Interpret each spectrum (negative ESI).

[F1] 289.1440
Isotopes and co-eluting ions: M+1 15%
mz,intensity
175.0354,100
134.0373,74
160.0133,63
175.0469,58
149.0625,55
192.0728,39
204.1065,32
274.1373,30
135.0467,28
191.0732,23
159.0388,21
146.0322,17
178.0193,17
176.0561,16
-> Fragment formulas: 191.0732 C11H11O3-, 149.0625 C9H9O2-, 135.0467 C8H7O2-. Likely formula C17H22O4 ([M-H]-, ion C17H21O4-). Some main peaks are unassigned, so the spectrum may be mixed. Elutes at 0.6 min. CE 20.

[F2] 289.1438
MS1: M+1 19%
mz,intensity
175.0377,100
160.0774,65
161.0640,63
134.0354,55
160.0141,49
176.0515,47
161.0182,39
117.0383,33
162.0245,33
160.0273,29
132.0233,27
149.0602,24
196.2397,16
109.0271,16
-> Best ion formula, uncertain: C17H21O4-. Some main peaks are unassigned, so the spectrum may be mixed. Elutes at 0.6 min. CE 20.

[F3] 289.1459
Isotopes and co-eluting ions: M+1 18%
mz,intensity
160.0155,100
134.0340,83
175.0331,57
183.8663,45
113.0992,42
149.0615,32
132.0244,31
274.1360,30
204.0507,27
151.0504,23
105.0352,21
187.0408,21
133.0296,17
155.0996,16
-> Best ion formula, uncertain: C17H21O4-. This scan alone may not settle the call. Some main peaks are unassigned, so the spectrum may be mixed. Elutes at 0.6 min. CE 20.

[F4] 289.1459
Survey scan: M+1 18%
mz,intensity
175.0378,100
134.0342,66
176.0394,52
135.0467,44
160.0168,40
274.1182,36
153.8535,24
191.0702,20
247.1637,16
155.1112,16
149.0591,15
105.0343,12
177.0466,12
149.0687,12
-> Main product ions: 191.0702 C11H11O3-, 149.0591 C9H9O2-, 135.0467 C8H7O2-, 105.0343 C7H5O-. Likely formula C17H22O4 ([M-H]-, ion C17H21O4-). Some main peaks are unassigned, so the spectrum may be mixed. Elutes at 0.6 min. CE 20.

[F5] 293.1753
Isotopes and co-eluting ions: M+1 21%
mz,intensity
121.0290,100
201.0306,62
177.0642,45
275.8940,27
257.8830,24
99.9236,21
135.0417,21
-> Best ion formula, uncertain: C17H25O4-. Some main peaks are unassigned, so the spectrum may be mixed. Elutes at 0.6 min. CE 20.

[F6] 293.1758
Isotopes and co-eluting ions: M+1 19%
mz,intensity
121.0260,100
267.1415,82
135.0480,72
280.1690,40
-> Best ion formula, uncertain: C17H25O4-. Some main peaks are unassigned, so the spectrum may be mixed. Elutes at 0.6 min. CE 20.

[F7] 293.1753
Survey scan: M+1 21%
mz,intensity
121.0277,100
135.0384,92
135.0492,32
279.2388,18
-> Best ion formula, uncertain: C17H25O4-. Some main peaks are unassigned, so the spectrum may be mixed. Elutes at 0.6 min. CE 20.

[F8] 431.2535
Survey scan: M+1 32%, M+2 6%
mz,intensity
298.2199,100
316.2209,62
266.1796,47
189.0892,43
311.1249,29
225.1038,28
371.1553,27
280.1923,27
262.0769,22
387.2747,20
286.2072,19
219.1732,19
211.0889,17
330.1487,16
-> No confident match or formula. Elutes at 0.6 min. CE 20.

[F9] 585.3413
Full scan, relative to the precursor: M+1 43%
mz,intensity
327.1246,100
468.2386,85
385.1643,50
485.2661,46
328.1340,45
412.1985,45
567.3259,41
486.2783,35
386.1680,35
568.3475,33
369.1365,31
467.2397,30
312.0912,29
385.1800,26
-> Losses from the precursor: H2O to 567.3259. Elutes at 0.5 min. CE 20.

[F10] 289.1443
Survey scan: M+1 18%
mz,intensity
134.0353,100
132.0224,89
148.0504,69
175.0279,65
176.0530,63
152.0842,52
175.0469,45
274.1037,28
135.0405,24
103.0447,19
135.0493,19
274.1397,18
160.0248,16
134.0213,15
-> Best ion formula, uncertain: C17H21O4-. This scan alone may not settle the call. Some main peaks are unassigned, so the spectrum may be mixed. Elutes at 0.6 min. CE 20.

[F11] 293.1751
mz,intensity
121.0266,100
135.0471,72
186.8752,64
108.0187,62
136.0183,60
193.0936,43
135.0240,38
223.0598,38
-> Best ion formula, uncertain: C17H25O4-. Some main peaks are unassigned, so the spectrum may be mixed. Elutes at 0.6 min. CE 20.

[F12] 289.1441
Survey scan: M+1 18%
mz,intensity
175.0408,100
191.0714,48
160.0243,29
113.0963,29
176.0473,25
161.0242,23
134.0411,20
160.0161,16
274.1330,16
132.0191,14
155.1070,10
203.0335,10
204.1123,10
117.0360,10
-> Assigned ions: 203.0335 C11H7O4-, 191.0714 C11H11O3-, 175.0408 C10H7O3-, 161.0242 C9H5O3-, 155.1070 C9H15O2-, 113.0963 C7H13O-. Likely formula C17H22O4 ([M-H]-, ion C17H21O4-). Estimated probability 0.73. Elutes at 0.6 min. CE 20.
Candidates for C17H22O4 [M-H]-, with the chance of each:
  0.32 [6]-Dehydrogingerdione, CCCCCC(=O)CC(=O)C=Cc1ccc(O)c(OC)c1
  0.11 1-Dehydro-[6]-gingerdione, CCCCCC(O)=CC(=O)C=Cc1ccc(O)c(OC)c1
  0.11 3-hydroxy-1-(4-hydroxy-3-methoxyphenyl)deca-1,3-dien-5-one, CCCCCC(=O)C=C(O)C=Cc1ccc(O)c(OC)c1
  0.46 none of these

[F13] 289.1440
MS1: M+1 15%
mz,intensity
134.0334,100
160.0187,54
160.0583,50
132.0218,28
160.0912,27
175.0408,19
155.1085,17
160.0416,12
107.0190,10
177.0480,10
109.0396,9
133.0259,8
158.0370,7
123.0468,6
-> Assigned ions: 175.0408 C10H7O3-, 155.1085 C9H15O2-, 123.0468 C7H7O2-. Best ion formula, uncertain: C17H21O4-. Some main peaks are unassigned, so the spectrum may be mixed. Elutes at 0.6 min. CE 20.

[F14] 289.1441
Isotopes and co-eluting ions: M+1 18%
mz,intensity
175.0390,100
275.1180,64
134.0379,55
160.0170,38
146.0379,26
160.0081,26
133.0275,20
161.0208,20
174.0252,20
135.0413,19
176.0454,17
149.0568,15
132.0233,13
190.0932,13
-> Likely formula C17H22O4 ([M-H]-, ion C17H21O4-). Some main peaks are unassigned, so the spectrum may be mixed. Elutes at 0.6 min. CE 20.

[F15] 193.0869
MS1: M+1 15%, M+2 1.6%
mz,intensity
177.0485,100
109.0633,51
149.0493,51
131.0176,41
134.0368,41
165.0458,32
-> Best ion formula, uncertain: C11H13O3-. This scan alone may not settle the call. Some main peaks are unassigned, so the spectrum may be mixed. Elutes at 0.5 min. CE 20.

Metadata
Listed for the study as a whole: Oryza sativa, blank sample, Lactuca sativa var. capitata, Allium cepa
MS platform: Waters Xevo G2 Q-Tof
This injection: tissue: rhizome; organism: Zingiber officinale
Data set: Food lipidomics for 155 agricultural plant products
